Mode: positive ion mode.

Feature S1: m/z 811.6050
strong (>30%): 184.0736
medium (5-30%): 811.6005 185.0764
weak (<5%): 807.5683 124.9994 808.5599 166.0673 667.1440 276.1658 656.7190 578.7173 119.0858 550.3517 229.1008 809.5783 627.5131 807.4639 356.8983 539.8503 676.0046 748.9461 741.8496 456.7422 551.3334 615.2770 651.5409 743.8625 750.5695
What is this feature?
Probably PC 38:4, C46H84NO8P, as [M+H]+. What was isolated is the M+1 isotope of that ion. Observed at 7.5 min.

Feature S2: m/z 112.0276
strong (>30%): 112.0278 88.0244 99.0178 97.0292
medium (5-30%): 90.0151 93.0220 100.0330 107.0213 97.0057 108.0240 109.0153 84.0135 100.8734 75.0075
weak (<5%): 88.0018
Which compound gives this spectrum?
Small ions: 99.0178 C3H3N2O2+. Observed at 4.0 min.

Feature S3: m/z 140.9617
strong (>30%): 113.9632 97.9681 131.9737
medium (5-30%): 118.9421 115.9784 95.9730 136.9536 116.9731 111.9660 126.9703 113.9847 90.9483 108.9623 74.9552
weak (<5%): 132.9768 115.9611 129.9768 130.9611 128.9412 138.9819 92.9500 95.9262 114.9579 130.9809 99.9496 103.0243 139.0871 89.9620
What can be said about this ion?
Likely inorganic or metal-containing ion. Observed at 15.0 min.

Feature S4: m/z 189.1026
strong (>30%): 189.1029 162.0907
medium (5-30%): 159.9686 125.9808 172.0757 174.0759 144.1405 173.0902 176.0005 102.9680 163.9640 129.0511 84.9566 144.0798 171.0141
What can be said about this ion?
Ion formula probably C11H13N2O+. A better scan would help confirm this. Observed at 1.4 min.

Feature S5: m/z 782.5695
strong (>30%): 184.0727 [C5H15NO4P+] 782.5716 [C44H81NO8P+ (precursor)]
medium (5-30%): 185.0768 780.5325 186.0806 723.4869 567.0200
weak (<5%): 338.8534 776.6134 779.5148 329.0326 184.0317 496.5872 599.5060 146.9762 306.7996 396.7991 504.3141 521.7603 705.0224 136.9194 444.9992 478.3307 520.1549 313.9416 721.4891 757.9427 504.7266
Identity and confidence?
Probably PC 36:4, C44H80NO8P, as [M+H]+. Observed at 7.0 min.

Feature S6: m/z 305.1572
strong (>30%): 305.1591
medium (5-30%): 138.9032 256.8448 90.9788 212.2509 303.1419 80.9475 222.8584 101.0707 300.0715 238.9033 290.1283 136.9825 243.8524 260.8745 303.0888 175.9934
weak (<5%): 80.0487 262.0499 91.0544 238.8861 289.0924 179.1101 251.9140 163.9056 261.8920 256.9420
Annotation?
Small ions: 101.0707 C4H9N2O+, 91.0544 C7H7+. Possible markers: 91.0544 (benzyl or tropylium). Observed at 12.2 min.

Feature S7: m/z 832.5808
strong (>30%): 184.0738 [C5H15NO4P+] 832.5783 [C48H83NO8P+ (precursor)]
medium (5-30%): 146.9798 830.5670 185.0773 649.5224 650.5208 184.0446 628.5331 773.5141 [C45H74O8P+ loss of C3H9N] 86.0933 774.5291
weak (<5%): 647.5004 773.4730 564.3826 [C32H55NO5P+] 682.5210 743.5040 [C44H72O7P+ loss of C4H11NO] 772.0079 258.1157 771.4841 627.5245 647.3630 158.1019 772.4965 99.0813 159.1086 461.6862 782.1644
Which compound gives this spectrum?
Likely formula C48H82NO8P ([M+H]+, ion C48H83NO8P+). Class: Glycerophospholipids. A better scan would help confirm this. Observed at 9.7 min.

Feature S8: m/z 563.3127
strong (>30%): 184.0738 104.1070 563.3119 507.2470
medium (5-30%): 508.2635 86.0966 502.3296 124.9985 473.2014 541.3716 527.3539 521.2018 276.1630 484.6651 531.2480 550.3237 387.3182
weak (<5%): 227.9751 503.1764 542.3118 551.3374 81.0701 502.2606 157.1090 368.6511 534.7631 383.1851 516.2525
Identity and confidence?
Neutral losses: C4H8 to 507.2470. Small ions: 104.1070 C5H14NO+, 86.0966 C5H12N+. Possible markers: 104.1070 (choline). Observed at 4.2 min.

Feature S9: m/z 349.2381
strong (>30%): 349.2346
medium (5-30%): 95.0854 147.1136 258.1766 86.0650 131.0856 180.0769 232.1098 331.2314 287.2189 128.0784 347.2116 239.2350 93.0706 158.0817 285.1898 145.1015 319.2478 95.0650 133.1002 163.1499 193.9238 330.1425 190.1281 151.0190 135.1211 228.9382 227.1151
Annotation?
Ion formula probably C21H33O4+. Much of the strong signal is not assigned to this ion. Observed at 2.6 min.

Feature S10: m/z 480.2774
strong (>30%): 480.2777 [C26H42NO5S+ (precursor)] 462.2644 [C26H40NO4S+ loss of H2O] 126.0207 [C2H8NO3S+]
medium (5-30%): 355.2668 [C21H39O2S+] 337.2470 241.1966 [C15H29S+] 163.1141 [C8H19OS+] 161.1275 358.2015 463.2568 189.1298 [C10H21OS+] 199.1452 248.0969 423.1139 381.2153 446.4519 309.2426 [C19H33O3+] 159.1147 251.1818 [C16H27S+] 307.1148 153.1312 334.9503 295.2255 [C18H31O3+] 127.0247 376.4586 117.0683 133.0873 283.2231
Best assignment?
Ion formula probably C26H42NO5S+. Class: Steroids and steroid derivatives. Possibly formed in the source. Observed at 2.5 min.

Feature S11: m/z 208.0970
strong (>30%): 120.0795 [C8H10N+ phenylalanine immonium] 166.0859 [C9H12NO2+ loss of C2H2O] 162.0934 190.0857 [C11H12NO2+ loss of H2O] 208.0985 [C11H14NO3+ (precursor)]
medium (5-30%): 162.0129 179.9084 184.9881 191.1122 129.0537 [C6H9O3+ loss of C5H5N] 84.9599 125.9851 145.0068 192.1047 121.0659 103.0539 [C8H7+] 167.0834 129.0715 202.1573
Identity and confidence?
[M+H]+ of C11H13NO3, probably N-acetylphenylalanine, CC(=O)NC(Cc1ccccc1)C(=O)O. Class: Carboxylic acids and derivatives. Observed at 2.2 min.
Candidates for C11H13NO3 [M+H]+, with the chance of each: N-acetylphenylalanine, CC(=O)NC(Cc1ccccc1)C(=O)O 0.86 | not listed 0.14

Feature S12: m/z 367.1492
strong (>30%): 349.1382 [C17H21N2O6+ loss of H2O] 188.0718 229.0982 [C13H13N2O2+] 367.1509 [C17H23N2O7+ (precursor)] 350.1414 156.0815 [C11H10N+]
medium (5-30%): 365.1832 332.1163 144.0809 [C10H10N+] 146.0606 [C9H8NO+] 218.0701 230.1022 130.0663 172.0585 229.0631 303.1312 131.0360 [C8H5NO+•] 118.0644 [C8H8N+] 205.1003 [C16H13+] 168.0822 276.1268 206.1007 [C8H16NO5+] 120.0363 222.0933 85.0274 [C4H5O2+] 258.1087 247.1088 [C13H15N2O3+] 277.1377
Annotation?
Likely formula C17H22N2O7 ([M+H]+, ion C17H23N2O7+). Observed at 1.8 min.
Candidates for C17H22N2O7 [M+H]+, with the chance of each: 1-beta-D-Glucopyranosyl-L-tryptophan, NC(Cc1cn(C2OC(CO)C(O)C(O)C2O)c2ccccc12)C(=O)O 0.39 | N-(1-Deoxy-1-fructosyl)tryptophan, O=C(O)C(Cc1c[nH]c2ccccc12)NCC1(O)OC(CO)C(O)C1O 0.05 | not listed 0.56

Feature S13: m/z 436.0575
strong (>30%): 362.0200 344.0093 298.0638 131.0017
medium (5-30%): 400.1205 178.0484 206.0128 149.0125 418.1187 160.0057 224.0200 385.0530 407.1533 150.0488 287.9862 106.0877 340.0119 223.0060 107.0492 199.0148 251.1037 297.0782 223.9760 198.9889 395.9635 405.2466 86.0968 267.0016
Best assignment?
Small ions: 86.0968 C5H12N+. Candidate ion formulas, none certain: C19H13F3N3O4S+ (82% of fragment height). Observed at 1.9 min.

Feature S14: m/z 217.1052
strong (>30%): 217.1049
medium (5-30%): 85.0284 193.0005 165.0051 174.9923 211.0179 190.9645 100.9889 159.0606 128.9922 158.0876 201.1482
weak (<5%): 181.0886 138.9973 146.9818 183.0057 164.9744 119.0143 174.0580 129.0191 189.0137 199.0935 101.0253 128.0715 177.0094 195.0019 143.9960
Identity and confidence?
Neutral losses: H2O to 199.0935. Small ions: 85.0284 C4H5O2+. Observed at 0.4 min.

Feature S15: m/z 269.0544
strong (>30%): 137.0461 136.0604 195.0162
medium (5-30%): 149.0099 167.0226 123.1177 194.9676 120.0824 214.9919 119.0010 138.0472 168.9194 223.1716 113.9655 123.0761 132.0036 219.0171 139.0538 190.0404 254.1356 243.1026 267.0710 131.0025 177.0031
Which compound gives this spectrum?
Likely metal adduct ion. A better scan would help confirm this. Observed at 1.1 min.

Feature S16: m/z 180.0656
strong (>30%): 105.0325 [C7H5O+ loss of C2H5NO2]
medium (5-30%): 106.0361 157.9778 120.0270 133.9110 171.9906 126.9945 177.0365 112.0102 111.1166 164.9761 170.0556 162.9410
weak (<5%): 96.0805 [C6H10N+ loss of C3O3] 152.0673 159.0090
What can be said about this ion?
The ion is C9H10NO3+. A better scan would help confirm this. Observed at 2.0 min.

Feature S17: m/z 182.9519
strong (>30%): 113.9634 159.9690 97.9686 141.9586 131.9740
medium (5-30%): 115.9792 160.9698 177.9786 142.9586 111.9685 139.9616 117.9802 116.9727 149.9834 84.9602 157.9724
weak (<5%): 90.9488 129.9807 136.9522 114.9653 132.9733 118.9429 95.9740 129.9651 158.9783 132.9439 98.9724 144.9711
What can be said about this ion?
Likely inorganic or metal-containing ion. Observed at 15.0 min.

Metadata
Species: Mus musculus
Mass spectrometer: maXis
Health: autism spectrum disorder model
Data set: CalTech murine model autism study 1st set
